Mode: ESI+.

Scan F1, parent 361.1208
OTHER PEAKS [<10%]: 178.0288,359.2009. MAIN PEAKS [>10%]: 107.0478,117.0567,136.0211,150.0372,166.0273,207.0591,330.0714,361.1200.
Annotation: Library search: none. Formula: undetermined. RT 2.2 min.

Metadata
Organism: Homo sapiens
Instrument: maXis impact HD
Preparation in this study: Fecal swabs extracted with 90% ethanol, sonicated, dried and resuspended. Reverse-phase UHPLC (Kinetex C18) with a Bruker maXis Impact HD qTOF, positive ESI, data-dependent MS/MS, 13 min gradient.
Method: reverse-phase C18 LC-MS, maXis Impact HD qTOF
Extract: 90% ethanol-water
Material: stool (fecal swab)
Data set: American Gut Phase 1 - Metabolomics
Tags: human, stool, fecal, metabolome
